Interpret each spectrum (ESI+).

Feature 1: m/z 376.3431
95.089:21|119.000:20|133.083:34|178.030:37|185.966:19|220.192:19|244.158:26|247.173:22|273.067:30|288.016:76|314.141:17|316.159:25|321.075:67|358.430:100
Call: Ion formula probably C21H46NO4+. Another ion of the same compound would help confirm this. Observed at 1703 s.

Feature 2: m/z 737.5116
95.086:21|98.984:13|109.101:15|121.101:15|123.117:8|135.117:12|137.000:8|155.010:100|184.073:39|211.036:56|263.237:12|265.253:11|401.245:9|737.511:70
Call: Fragments with one fitting formula: 135.117 C10H15+, 123.117 C9H15+, 121.101 C9H13+, 109.101 C8H13+, 95.086 C7H11+. Formula candidates: C42H74O8P+ (100% of fragment height). The first would be C42H73O8P as [M+H]+. Observed at 2434 s.

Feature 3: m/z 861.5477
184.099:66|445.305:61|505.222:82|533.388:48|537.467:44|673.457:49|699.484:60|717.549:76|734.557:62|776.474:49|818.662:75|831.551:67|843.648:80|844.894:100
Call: The ion is C45H82O13P+. Another ion of the same compound would help confirm this. Observed at 2531 s.

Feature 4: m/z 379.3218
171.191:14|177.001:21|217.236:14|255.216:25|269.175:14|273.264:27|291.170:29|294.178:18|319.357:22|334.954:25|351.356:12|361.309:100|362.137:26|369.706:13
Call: Formula candidates: C24H43O3+ (11% of fragment height). Observed at 2237 s.

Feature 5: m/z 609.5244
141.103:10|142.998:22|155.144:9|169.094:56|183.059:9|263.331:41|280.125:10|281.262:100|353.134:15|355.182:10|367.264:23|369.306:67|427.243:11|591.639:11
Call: Fragments with one fitting formula: 142.998 C5H3O5+, 141.103 C7H13N2O+. Observed at 2541 s.

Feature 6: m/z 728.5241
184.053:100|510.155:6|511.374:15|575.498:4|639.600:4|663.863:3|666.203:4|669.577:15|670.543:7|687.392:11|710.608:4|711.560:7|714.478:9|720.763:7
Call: Ion formula probably C40H75NO8P+. Observed at 2500 s.

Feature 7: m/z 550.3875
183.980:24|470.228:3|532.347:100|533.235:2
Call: Ion formula probably C28H57NO7P+. Observed at 1442 s.

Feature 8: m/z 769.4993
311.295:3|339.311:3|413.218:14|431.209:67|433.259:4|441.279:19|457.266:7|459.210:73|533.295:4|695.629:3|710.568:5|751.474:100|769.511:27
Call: Ion formula probably C40H75NaO10P+. This scan alone may not settle the call. Some main peaks are unassigned, so the spectrum may be mixed. Observed at 2353 s.

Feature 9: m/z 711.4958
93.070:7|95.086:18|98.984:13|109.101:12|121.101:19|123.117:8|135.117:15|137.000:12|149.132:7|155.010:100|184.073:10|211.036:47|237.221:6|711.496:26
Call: Formula candidates: C40H72O8P+ (100% of fragment height). The first would be C40H71O8P as [M+H]+. Assuming C40H72O8P+: fragment formulas: 211.036 C6H12O6P+, 155.010 C3H8O5P+. Observed at 2387 s.

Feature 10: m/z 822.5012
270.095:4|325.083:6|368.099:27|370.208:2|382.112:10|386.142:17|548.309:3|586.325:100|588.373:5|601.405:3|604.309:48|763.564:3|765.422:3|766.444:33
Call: C48H69N3NaO7+; most likely C48H69N3O7 as [M+Na]+. No structure assigned. This scan alone may not settle the call. Estimated probability 0.83. Observed at 2297 s.
Structure candidates for C48H69N3O7 [M+Na]+, most likely first: 0.05 CC(C)(C)c1cc(Cn2c(=O)n(Cc3cc(C(C)(C)C)c(O)c(C(C)(C)C)c3)c(=O)n(Cc3cc(C(C)(C)C)c(O)c(C(C)(C)CO)c3)c2=O)cc(C(C)(C)C)c1O (in silico) | 0.03 CC(C)(C)c1cc(Cn2c(=O)n(Cc3cc(C(C)(C)C)c(O)c(C(C)(C)C)c3)c(=O)n(C(O)c3cc(C(C)(C)C)c(O)c(C(C)(C)C)c3)c2=O)cc(C(C)(C)C)c1O (in silico) | 0.03 CC(C)(C)c1cc(Cn2c(=O)n(Cc3cc(C(C)(C)C)c(O)c(C(C)(C)C)c3)c(=O)n(Cc3cc(C(C)(C)C)c(O)c(C(C)(C)C)c3O)c2=O)cc(C(C)(C)C)c1O (in silico) | 0.89 not listed

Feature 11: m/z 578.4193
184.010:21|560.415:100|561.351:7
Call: The ion is C30H61NO7P+. This scan alone may not settle the call. Observed at 1662 s.

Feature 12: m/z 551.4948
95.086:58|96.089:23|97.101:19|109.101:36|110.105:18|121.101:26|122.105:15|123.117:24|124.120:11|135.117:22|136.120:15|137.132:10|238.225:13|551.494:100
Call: Fragments with one fitting formula: 137.132 C10H17+, 135.117 C10H15+, 123.117 C9H15+, 121.101 C9H13+, 109.101 C8H13+, 97.101 C7H13+, 95.086 C7H11+. Observed at 2297 s.

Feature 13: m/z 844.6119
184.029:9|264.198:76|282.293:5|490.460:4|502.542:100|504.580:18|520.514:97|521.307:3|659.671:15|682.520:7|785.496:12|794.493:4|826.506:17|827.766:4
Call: The ion is C46H86NO12+. This scan alone may not settle the call. Observed at 2137 s.

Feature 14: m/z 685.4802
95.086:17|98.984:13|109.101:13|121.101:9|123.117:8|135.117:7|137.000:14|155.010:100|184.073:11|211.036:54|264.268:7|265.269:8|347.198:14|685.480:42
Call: Probably PA 35:3, C38H69O8P, as [M+H]+. Estimated probability 0.72. Observed at 2257 s.

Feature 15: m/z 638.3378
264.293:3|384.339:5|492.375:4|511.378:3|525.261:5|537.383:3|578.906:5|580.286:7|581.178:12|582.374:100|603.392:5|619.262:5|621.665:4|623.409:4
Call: Ion formula probably C33H54NO7P2+. Another ion of the same compound would help confirm this. Some main peaks are unassigned, so the spectrum may be mixed. Observed at 2275 s.

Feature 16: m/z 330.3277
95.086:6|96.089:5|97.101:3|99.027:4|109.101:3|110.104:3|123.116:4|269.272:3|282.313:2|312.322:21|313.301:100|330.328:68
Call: Precursor loses NH3 to 313.301. Fragments with one fitting formula: 95.086 C7H11+. Observed at 1573 s.

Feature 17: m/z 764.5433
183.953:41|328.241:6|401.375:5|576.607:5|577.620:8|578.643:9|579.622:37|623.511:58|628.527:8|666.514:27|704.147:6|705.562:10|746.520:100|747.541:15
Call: Ion formula probably C40H79NO10P+. Another ion of the same compound would help confirm this. Some main peaks are unassigned, so the spectrum may be mixed. Observed at 2530 s.

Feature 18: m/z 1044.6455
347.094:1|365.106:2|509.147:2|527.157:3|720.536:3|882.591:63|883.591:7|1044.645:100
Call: Precursor loses C6H10O5 to 882.591. Tentatively CCCC=CCCC=CC(O)C(COC1OC(CO)C(OC2OC(CO)C(OC3OC(CO)C(O)C(O)C3O)C(O)C2O)C(O)C1O)NC(=O)CCCCCCCCCCCCCCCCCCCCC or a related isomer (C52H95NO18, [M+Na]+). Likely class: Sphingolipids. Estimated probability 0.52. Observed at 2423 s.

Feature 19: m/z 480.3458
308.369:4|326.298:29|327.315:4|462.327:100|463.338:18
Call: The ion is C24H51NO6P+. This scan alone may not settle the call. Some main peaks are unassigned, so the spectrum may be mixed. Observed at 1663 s.

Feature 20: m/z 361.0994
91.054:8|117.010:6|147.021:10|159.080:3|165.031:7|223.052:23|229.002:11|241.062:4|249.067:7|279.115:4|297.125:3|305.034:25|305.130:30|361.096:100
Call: Probably not a sample metabolite as such: calcium adduct ion, CaC17H21O6+. Estimated probability 0.58. Observed at 2040 s.

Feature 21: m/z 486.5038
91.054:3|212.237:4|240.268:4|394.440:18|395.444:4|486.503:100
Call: C34H64N+; most likely C34H64N as [M]+. No structure assigned. Likely class: Benzene and substituted derivatives. Estimated probability 0.89. Observed at 2198 s.
Structure candidates for C34H64N [M]+, most likely first: 0.20 benzyl-methyl-di(tridecyl)azanium, CCCCCCCCCCCCC[N+](C)(CCCCCCCCCCCCC)Cc1ccccc1 | 0.15 CCCCCCCCCCCCCC[N+](C)(CCCCCCCCCCCC)Cc1ccccc1 (in silico) | 0.65 not listed

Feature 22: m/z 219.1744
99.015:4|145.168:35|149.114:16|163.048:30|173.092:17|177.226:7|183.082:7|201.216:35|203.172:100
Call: Ion formula probably C15H23O+. Some main peaks are unassigned, so the spectrum may be mixed. Observed at 2315 s.

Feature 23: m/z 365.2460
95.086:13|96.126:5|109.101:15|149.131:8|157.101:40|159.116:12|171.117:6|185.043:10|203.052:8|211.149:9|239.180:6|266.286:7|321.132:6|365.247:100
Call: Ion formula probably C23H34NaO2+. Another ion of the same compound would help confirm this. Estimated probability 0.78. Observed at 1708 s.

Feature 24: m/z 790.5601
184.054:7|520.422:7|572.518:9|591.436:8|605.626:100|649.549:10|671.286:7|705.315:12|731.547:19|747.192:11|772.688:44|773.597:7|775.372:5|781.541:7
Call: Ion formula probably C42H81NO10P+. Estimated probability 0.80. Observed at 1571 s.

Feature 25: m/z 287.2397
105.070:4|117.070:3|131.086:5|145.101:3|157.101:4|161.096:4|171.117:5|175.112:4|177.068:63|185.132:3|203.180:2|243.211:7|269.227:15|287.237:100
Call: Not annotated. Observed at 1784 s.

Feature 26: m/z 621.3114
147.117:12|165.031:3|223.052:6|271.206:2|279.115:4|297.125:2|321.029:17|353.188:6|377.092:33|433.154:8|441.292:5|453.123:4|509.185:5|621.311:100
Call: C33H51O7P2+; most likely C33H50O7P2 as [M+H]+. No structure assigned. This scan alone may not settle the call. Estimated probability 0.86. Observed at 1984 s.
Structure candidates for C33H50O7P2 [M+H]+, most likely first: 0.29 CC(C)(C)c1ccc(OP2OCC3(CO2)COP(=O)(Oc2ccc(C(C)(C)C)cc2C(C)(C)C)OC3)c(C(C)(C)C)c1 | 0.03 CC(C)(C)c1ccc(OP2(=O)OCC3(CO2)COP(=O)(c2ccc(C(C)(C)C)cc2C(C)(C)C)OC3)c(C(C)(C)C)c1 (in silico) | 0.68 not listed

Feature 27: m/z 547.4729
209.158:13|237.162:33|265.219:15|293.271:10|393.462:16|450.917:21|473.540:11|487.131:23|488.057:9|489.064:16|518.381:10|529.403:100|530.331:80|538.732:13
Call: The ion is C35H63O4+. This scan alone may not settle the call. Observed at 1983 s.

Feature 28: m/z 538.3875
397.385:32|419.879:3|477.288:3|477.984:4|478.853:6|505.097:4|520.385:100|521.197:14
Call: The ion is C27H57NO7P+. This scan alone may not settle the call. Observed at 2065 s.

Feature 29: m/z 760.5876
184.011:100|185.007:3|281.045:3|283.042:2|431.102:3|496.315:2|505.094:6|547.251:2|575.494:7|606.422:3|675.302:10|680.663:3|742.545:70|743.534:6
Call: The ion is C42H83NO8P+. This scan alone may not settle the call. Some main peaks are unassigned, so the spectrum may be mixed. Observed at 1957 s.

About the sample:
Sample origin: Homo sapiens
MS platform: LTQ Orbitrap Velos
Sample metadata: strain: Calu-3; time: 36 h; method: lipidomics LC-MS/MS, positive mode, C18 column, LTQ Orbitrap Velos; treatment: mock infection; extract: MPLEx chloroform/methanol, organic phase (lipids); material: cultured lung cells, lipid extract
Data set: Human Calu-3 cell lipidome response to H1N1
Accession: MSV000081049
